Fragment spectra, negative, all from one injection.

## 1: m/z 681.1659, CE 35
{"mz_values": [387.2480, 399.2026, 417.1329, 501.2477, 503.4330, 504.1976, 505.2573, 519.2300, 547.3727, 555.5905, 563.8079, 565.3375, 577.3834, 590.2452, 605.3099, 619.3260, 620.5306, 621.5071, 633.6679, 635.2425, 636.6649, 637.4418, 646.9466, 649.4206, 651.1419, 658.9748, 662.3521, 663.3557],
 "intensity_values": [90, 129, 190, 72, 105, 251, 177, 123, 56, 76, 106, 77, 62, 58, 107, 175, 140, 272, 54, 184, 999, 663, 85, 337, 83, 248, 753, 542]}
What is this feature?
Tentative composition C30H33O18-. Another ion of the same compound would help confirm this. Much of the strong signal is not assigned to this ion. RT 3191 s.

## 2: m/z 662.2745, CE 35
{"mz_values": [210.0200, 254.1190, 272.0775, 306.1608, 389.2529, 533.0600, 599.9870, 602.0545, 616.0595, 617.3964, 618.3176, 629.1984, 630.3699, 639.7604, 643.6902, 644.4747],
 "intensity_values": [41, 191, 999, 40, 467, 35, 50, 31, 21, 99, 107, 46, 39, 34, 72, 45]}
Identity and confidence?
Candidate ion formulas, none certain: C40H40NO8- 0.32. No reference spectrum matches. RT 3240 s.

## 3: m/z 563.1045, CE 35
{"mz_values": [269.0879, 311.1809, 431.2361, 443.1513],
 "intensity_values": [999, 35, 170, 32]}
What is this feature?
Candidate ion formulas, none certain: C17H29N2O15P2- 0.24. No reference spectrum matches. RT 3043 s.

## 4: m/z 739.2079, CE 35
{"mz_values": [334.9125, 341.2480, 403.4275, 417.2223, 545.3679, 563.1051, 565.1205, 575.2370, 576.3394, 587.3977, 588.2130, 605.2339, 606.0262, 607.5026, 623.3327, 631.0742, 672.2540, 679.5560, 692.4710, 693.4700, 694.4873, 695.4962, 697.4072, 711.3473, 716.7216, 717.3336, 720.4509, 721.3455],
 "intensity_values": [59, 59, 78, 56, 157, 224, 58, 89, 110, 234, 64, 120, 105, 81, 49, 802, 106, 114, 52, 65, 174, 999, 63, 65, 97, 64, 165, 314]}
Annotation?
Tentative composition C33H39O19-. Much of the strong signal is not assigned to this ion. RT 3362 s.

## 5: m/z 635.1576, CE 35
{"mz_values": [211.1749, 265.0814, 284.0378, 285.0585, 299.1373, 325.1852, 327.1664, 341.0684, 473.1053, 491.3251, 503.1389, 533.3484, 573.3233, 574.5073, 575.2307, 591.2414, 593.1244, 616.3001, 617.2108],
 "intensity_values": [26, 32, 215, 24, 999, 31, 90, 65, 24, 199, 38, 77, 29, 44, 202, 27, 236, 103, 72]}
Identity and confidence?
Candidate ion formulas, none certain: C24H31N2O18- 0.61. Top candidate: [M-H]- of C24H32N2O18. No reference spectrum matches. RT 3122 s.

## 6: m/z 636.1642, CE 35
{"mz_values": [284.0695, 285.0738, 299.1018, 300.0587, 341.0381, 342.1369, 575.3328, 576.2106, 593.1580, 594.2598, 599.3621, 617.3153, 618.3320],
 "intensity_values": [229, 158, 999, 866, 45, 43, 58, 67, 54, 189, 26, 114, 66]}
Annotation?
Tentative composition C29H31O16-. What was isolated is the M+1 isotope of that ion. RT 3188 s.

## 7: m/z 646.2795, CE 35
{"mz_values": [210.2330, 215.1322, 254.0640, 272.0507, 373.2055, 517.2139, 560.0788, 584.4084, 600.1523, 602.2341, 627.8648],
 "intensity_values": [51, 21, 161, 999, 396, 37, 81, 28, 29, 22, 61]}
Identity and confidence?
Candidate ion formulas, none certain: C32H44N3O9S- 0.12. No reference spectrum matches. RT 3478 s.

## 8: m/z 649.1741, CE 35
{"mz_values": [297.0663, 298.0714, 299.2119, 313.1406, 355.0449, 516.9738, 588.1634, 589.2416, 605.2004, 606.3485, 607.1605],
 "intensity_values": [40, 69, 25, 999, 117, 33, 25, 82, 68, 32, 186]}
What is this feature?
Candidate ion formulas, none certain: C25H33N2O18- 0.15; C36H27F2N4O4S- 0.09. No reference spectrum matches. RT 3149 s.

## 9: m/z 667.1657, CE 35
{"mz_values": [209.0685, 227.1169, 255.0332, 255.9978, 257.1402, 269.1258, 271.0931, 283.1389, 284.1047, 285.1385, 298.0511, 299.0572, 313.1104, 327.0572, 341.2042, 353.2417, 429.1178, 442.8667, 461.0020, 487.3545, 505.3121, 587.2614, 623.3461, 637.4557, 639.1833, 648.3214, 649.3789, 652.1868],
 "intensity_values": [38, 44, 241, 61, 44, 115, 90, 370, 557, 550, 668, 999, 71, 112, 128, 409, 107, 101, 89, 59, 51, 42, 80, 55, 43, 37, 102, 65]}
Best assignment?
Candidate ion formulas, none certain: C20H37N4O17P2- 0.16. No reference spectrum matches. RT 3601 s.

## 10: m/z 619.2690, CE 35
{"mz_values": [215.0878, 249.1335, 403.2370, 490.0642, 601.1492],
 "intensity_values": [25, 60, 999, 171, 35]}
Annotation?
No confident formula. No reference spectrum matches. RT 3446 s.

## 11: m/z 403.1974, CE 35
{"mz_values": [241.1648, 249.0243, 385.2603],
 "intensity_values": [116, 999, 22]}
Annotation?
Candidate ion formulas, none certain: C19H31O9- 0.73. Top candidate: [M-H]- of C19H32O9. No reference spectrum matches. RT 3268 s.

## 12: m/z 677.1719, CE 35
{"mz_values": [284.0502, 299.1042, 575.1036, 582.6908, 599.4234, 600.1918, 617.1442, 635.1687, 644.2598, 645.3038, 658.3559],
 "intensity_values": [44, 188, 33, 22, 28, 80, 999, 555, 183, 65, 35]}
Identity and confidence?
Tentative composition C31H33O17-. Much of the strong signal is not assigned to this ion. RT 3042 s.

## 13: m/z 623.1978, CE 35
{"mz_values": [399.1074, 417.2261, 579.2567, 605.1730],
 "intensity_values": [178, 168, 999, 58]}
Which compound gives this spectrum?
Tentative composition C29H35O15-. Much of the strong signal is not assigned to this ion. RT 3232 s.

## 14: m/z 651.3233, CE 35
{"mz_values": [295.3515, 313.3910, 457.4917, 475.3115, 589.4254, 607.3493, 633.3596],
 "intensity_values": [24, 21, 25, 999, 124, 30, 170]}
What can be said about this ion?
Candidate ion formulas, none certain: C38H46F3N2O2S- 0.17. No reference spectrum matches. RT 3081 s.

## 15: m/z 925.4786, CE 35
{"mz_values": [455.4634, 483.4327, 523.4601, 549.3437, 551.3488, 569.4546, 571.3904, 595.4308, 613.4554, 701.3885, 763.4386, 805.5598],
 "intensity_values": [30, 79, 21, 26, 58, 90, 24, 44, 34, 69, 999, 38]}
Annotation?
Tentative composition C47H73O18-. A better scan would help confirm this. RT 3604 s.

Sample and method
Listed for the study as a whole: Petroselinum crispum, blank sample
Instrument: LTQ-FT (Thermo Fisher Scientific)
Run details: cultivar: Paramount; treatment: greenhouse grown; organism: Petroselinum crispum; tissue: shoot
Dataset: LC-MS analysis of parsley
Accession: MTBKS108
